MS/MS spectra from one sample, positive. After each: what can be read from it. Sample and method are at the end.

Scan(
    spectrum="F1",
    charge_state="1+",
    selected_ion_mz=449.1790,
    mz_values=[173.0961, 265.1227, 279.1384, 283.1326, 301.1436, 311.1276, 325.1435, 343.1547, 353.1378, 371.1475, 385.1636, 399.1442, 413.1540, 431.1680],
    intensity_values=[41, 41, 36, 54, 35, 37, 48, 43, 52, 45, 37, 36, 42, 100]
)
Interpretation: Likely calcium adduct ion: CaC17H33N2O9+. Confidence 0.59. Retention 6.4 min.

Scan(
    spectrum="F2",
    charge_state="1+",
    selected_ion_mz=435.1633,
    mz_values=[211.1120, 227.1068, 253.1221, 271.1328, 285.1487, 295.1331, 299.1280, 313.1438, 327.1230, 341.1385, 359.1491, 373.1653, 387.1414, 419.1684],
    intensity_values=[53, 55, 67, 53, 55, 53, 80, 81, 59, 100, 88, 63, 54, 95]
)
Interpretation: Likely metal adduct ion. Confidence 0.59. Retention 6.5 min.

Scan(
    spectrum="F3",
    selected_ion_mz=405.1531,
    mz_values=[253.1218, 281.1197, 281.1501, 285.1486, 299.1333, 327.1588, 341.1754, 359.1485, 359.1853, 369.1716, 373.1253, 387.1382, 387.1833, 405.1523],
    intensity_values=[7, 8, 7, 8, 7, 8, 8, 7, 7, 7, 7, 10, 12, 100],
    label=["C17H17O2+", "", "", "C18H21O3+", "", "C20H23O4+ loss of CH2O4", "", "C20H23O6+ loss of CH2O2", "", "", "", "", "", "precursor"]
)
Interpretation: The ion is C21H25O8+. May be an in-source fragment. Confidence 0.95. Retention 6.5 min.

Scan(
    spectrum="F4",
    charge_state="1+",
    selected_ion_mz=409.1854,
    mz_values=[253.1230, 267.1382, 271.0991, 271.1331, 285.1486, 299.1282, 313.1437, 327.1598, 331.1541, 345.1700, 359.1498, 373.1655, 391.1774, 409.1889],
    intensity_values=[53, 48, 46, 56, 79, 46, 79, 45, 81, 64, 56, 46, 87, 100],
    label=["", "C18H19O2+", "", "C17H19O3+", "C18H21O3+", "C18H19O4+", "C19H21O4+ loss of C2H8O4", "C20H23O4+ loss of CH6O4", "C19H23O5+ loss of C2H6O3", "C20H25O5+ loss of CH2O2 + H2O", "C20H23O6+ loss of CH6O2", "C21H25O6+ loss of 2 H2O", "", "precursor"]
)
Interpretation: Ion C21H29O8+, likely [M+H]+ of C21H28O8; structure open. Confidence 0.96. Retention 6.6 min.

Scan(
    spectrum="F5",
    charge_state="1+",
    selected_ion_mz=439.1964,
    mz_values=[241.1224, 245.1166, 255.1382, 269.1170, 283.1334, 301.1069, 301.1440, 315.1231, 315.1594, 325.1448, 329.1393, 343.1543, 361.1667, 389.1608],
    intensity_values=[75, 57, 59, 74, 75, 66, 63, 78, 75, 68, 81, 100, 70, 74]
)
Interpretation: Likely calcium adduct ion: CaC18H38NO6Cl+. Confidence 0.61. Retention 6.6 min.

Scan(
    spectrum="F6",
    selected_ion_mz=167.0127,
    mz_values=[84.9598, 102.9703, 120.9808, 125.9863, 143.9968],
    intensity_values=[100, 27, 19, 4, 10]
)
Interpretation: Likely inorganic or metal-containing ion. Confidence 0.80. Retention 6.6 min.

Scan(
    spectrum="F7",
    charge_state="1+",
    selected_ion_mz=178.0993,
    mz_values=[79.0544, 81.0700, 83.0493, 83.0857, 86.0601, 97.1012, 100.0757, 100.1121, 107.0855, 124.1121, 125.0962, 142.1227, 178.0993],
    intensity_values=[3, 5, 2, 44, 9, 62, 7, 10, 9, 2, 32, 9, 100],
    label=["C6H7+ loss of C2H10ClNO", "C6H9+ loss of C2H8ClNO", "", "C6H11+ loss of C2H6ClNO", "C4H8NO+ loss of C4H9Cl", "C7H13+ loss of CH4ClNO", "C5H10NO+ loss of C3H7Cl", "C6H14N+ loss of C2H3ClO", "", "", "", "C8H16NO+ loss of HCl", "precursor"]
)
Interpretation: Tentatively 8-chlorooctanamide, NC(=O)CCCCCCCCl (C8H16ClNO, [M+H]+). Confidence 0.64. Retention 6.6 min.
Possible structures for C8H16ClNO [M+H]+ (probability): 8-chlorooctanamide, NC(=O)CCCCCCCCl 0.64; none of these 0.36

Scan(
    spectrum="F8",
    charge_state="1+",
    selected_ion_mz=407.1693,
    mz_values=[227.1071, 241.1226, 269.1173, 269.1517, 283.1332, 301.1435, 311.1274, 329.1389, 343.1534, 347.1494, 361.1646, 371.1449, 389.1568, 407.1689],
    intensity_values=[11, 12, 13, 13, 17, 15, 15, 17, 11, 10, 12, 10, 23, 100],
    label=["C15H15O2+", "C16H17O2+", "C17H17O3+", "", "C18H19O3+", "C18H21O4+", "C19H19O4+ loss of C2H8O4", "C19H21O5+ loss of C2H6O3", "C20H23O5+ loss of CH2O2 + H2O", "C19H23O6+ loss of C2H4O2", "C20H25O6+ loss of CH2O2", "", "", "precursor"]
)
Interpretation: Tentative composition C21H27O8+. Confidence 0.89. Retention 6.8 min.
Possible structures for C21H26O8 [M+H]+ (probability): Ailantinol A, COC(=O)C(C)C1CC(=O)OC2CC3C(C)=CC(=O)C(O)C3(C)C3C(=O)OCC213 0.19; none of these 0.81

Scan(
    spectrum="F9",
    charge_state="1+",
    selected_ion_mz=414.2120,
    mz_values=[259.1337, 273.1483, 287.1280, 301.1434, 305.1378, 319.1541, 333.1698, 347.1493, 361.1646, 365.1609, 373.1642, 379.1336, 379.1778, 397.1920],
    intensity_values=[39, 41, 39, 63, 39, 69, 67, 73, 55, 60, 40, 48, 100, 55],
    label=["", "C17H21O3+", "C17H19O4+", "C18H21O4+", "C17H21O5+", "C18H23O5+ loss of C2H9NO3", "C19H25O5+ loss of CH7NO3", "C19H23O6+ loss of CH9NO2", "C20H25O6+ loss of 2 H2O + NH3", "", "", "", "", ""]
)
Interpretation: Ion C20H32NO8+, likely [M+NH4]+ of C20H28O8; structure open. Confidence 0.97. Retention 6.9 min.

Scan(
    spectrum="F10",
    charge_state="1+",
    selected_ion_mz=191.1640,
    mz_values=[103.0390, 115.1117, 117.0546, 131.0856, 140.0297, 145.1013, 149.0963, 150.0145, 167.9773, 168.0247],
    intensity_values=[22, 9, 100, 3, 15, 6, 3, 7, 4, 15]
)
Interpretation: Tentative composition C10H23O3+. Another ion of the same compound would help confirm this. Much of the strong signal is not assigned to this ion. Retention 6.9 min.

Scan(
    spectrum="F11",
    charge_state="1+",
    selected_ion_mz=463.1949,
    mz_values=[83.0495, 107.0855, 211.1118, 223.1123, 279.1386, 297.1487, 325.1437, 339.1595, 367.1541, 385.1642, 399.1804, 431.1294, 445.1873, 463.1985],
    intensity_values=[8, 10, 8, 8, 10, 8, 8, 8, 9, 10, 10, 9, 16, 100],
    label=["C5H7O+", "C8H11+", "C15H15O+", "C16H15O+", "C19H19O2+", "C19H21O3+", "C20H21O4+", "C21H23O4+", "C22H23O5+ loss of C2H8O4", "C22H25O6+ loss of C2H6O3", "C23H27O6+ loss of CH2O2 + H2O", "", "", "precursor"]
)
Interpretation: The ion is C24H31O9+. A better scan would help confirm this. Confidence 0.95. Retention 7.0 min.
Possible structures for C24H30O9 [M+H]+ (probability): COC(=O)C1CC(OC(C)=O)C(=O)C2C1(C)CCC1C(=O)OC(C(O)c3ccco3)CC12C 0.06; Retrocalamin, COC(=O)CC(O)C1(C)CC(=O)C(O)C2(C)C1CCC1(C)C(c3ccoc3)OC(=O)C3OC312 0.04; none of these 0.90

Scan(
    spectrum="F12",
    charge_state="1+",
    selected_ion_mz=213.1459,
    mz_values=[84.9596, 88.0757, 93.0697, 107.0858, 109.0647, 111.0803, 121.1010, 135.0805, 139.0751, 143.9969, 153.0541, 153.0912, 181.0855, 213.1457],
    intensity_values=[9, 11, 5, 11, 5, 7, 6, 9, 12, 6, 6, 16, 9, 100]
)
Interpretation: Tentative composition C10H22NaO3+. Another ion of the same compound would help confirm this. Retention 7.0 min.

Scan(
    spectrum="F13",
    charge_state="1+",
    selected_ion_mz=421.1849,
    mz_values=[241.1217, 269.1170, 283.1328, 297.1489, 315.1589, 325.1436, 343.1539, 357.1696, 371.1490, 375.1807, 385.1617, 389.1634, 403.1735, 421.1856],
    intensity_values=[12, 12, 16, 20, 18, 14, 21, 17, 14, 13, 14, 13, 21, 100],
    label=["C16H17O2+", "C17H17O3+", "C18H19O3+", "C19H21O3+", "C19H23O4+", "C20H21O4+ loss of C2H8O4", "C20H23O5+ loss of C2H6O3", "C21H25O5+ loss of CH2O2 + H2O", "C21H23O6+ loss of CH6O2", "C21H27O6+ loss of CH2O2", "", "", "", "precursor"]
)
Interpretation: Ion C22H29O8+, likely [M+H]+ of C22H28O8; structure open. Confidence 0.83. Retention 7.0 min.

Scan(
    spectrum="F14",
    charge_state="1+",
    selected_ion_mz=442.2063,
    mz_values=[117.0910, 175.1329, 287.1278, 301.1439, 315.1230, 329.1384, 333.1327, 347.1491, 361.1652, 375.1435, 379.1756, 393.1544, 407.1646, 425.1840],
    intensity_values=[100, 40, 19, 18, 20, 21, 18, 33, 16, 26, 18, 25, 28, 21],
    label=["C6H13O2+", "C9H19O3+", "", "C18H21O4+", "C18H19O5+", "C19H21O5+", "C18H21O6+", "C19H23O6+ loss of C2H9NO3", "C20H25O6+ loss of CH7NO3", "C20H23O7+ loss of CH9NO2", "C20H27O7+ loss of CH5NO2", "C20H25O8+ loss of CH7NO", "", ""]
)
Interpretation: Ion C21H32NO9+, likely [M+NH4]+ of C21H28O9; structure open. Confidence 0.89. Retention 7.1 min.

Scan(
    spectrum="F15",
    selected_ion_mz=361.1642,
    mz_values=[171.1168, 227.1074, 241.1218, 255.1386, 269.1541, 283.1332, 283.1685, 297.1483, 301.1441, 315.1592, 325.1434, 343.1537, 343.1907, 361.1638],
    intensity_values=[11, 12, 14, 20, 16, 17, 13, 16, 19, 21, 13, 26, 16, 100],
    label=["C13H15+", "C15H15O2+", "C16H17O2+", "C17H19O2+", "C18H21O2+ loss of C2H4O4", "C18H19O3+ loss of C2H6O3", "C19H23O2+ loss of CH2O4", "C19H21O3+ loss of CH2O2 + H2O", "C18H21O4+ loss of C2H4O2", "C19H23O4+ loss of CH2O2", "C20H21O4+ loss of 2 H2O", "C20H23O5+ loss of H2O", "", "precursor"]
)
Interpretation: The ion is C20H25O6+. A better scan would help confirm this. Confidence 0.98. Retention 7.2 min.

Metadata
Source given for the study: environmental samples
Instrument: Q Exactive
Preparation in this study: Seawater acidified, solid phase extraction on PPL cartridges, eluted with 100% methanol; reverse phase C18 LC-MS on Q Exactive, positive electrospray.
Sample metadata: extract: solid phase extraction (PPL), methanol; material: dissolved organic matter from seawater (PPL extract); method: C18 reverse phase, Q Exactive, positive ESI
Study: Lab ETNP 2017 and 2018
Repository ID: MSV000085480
